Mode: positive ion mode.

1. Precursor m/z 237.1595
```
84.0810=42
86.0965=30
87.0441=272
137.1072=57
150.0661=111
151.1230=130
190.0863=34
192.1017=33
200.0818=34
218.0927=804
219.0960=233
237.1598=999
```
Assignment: Ion formula probably C13H21N2O2+. This spectrum alone may not be enough to confirm it. Retention time: 84 s.

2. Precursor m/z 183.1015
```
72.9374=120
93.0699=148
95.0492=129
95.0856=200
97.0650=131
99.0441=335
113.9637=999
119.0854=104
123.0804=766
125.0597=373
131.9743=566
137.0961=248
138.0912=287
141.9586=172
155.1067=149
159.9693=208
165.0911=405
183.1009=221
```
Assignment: C10H15O3+; most likely C10H14O3 as [M+H]+. No structure assigned. (p = 0.77). Retention time: 84 s.

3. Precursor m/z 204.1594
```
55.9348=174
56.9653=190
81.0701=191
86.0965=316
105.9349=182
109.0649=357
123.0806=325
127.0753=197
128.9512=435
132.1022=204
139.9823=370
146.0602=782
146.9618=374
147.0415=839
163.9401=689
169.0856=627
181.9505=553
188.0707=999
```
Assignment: Ion formula probably C10H22NO3+. This spectrum alone may not be enough to confirm it. Some main peaks are unassigned, so the spectrum may be mixed. Retention time: 85 s.

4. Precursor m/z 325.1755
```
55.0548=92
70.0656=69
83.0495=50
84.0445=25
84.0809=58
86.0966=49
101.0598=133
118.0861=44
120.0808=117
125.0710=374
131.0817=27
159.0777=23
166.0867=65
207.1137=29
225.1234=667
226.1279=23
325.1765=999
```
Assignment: Formula candidates: C16H25N2O5+ (score 0.52, explains 94%). Top candidate: [M+H]+ of C16H24N2O5. Small ions: 120.0808 C8H10N+, 70.0656 C4H8N+, 55.0548 C4H7+. Retention time: 85 s.

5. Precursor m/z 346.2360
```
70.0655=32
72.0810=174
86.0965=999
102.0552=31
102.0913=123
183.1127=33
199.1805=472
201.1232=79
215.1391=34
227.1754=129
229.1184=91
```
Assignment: Tentatively Leu-Leu-Thr, CC(C)CC(N)C(=O)NC(CC(C)C)C(=O)NC(C(=O)O)C(C)O or a related isomer (C16H31N3O5, [M+H]+). (p = 0.50). Retention time: 86 s.

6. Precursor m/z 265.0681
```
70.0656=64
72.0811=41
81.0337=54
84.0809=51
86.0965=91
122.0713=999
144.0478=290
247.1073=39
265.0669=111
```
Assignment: The ion is C11H14NaO6+. This ion alone may not settle the call. Retention time: 86 s.

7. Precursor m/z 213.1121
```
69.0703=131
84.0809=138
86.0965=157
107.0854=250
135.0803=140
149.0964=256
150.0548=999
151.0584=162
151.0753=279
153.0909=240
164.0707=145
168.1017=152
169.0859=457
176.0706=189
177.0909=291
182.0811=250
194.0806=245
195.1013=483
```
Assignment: Losses from the precursor: H2O to 195.1013, 2 H2O to 177.0909, C2H4O2 to 153.0909, CH2O2 + H2O to 149.0964. Small ions: 149.0964 C10H13O+, 107.0854 C8H11+, 84.0809 C5H10N+. Retention time: 88 s.

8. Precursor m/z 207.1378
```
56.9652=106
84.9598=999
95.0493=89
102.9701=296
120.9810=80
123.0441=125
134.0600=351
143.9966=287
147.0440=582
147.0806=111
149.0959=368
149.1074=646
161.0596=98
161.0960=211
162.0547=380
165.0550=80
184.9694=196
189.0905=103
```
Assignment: Ion formula probably C13H19O2+. Some main peaks are unassigned, so the spectrum may be mixed. Retention time: 89 s.

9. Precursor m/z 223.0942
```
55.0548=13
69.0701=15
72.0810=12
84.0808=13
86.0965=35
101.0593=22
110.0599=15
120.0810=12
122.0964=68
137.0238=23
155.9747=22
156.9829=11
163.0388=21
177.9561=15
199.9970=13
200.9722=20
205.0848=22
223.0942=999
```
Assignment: Losses from the precursor: H2O to 205.0848. Small ions: 86.0965 C5H12N+, 69.0701 C5H9+, 55.0548 C4H7+. Retention time: 89 s.

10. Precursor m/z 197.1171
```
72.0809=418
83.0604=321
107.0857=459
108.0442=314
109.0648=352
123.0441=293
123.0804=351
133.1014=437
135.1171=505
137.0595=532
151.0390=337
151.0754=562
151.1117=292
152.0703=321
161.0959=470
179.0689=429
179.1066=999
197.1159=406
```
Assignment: Losses from the precursor: H2O to 179.1066, 2 H2O to 161.0959, C2H6O to 151.0754, CH2O2 + H2O to 133.1014. Small ions: 135.1171 C10H15+, 133.1014 C10H13+, 107.0857 C8H11+. Retention time: 90 s.

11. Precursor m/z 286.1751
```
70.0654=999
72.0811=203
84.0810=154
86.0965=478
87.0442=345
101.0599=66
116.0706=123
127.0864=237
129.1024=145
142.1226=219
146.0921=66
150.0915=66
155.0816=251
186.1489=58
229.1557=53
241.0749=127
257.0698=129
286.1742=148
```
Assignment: Ion formula probably C13H24N3O4+. (p = 0.79). Retention time: 92 s.

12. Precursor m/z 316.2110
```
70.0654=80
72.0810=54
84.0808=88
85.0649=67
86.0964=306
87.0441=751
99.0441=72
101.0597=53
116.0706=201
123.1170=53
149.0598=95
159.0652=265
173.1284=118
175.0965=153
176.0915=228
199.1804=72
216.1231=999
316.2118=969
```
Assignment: C16H30NO5+; most likely C16H29NO5 as [M+H]+. No structure assigned. A better scan would help confirm this. (p = 0.83). Retention time: 93 s.
Chance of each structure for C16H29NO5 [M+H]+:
  COC(=O)CCC(=O)OCCN1C(C)(C)CC(O)CC1(C)C: 40%
  C=C(CC(=O)OC)OOCCN1C(C)(C)CC(O)CC1(C)C: 5%
  COC(=O)CCC(=O)OCCN1C(C)(C)CCC(O)C1(C)C: 3%
  something else: 52%

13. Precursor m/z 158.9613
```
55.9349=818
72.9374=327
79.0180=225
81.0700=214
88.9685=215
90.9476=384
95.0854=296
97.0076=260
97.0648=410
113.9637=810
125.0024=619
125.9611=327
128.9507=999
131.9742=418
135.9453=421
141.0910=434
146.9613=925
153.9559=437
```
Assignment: Likely inorganic or metal-containing ion. (p = 0.80). Retention time: 93 s.

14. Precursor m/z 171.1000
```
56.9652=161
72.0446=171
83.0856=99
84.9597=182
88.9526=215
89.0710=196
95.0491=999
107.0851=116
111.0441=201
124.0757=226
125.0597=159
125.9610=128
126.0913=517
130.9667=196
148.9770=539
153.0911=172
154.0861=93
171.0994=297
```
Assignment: Losses from the precursor: CH2O2 + H2O to 107.0851. Small ions: 107.0851 C8H11+, 83.0856 C6H11+. Retention time: 94 s.

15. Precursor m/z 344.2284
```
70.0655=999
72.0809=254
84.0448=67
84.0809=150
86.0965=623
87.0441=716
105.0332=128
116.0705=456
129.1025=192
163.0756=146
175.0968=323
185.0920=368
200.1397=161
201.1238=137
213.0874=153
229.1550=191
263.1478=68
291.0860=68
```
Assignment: Formula candidates: C15H30N5O4+ (score 0.13, explains 92%). Small ions: 87.0441 C4H7O2+, 86.0965 C5H12N+, 70.0655 C4H8N+. Retention time: 94 s.

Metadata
Sample origin: Homo sapiens
MS platform: Q Exactive
Sample: method: C18 RP-UHPLC Q Exactive positive; material: feces; dose: 20 mg feces
Data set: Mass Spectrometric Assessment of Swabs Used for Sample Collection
Keywords: Swab, metabolomics, GNPS, feces
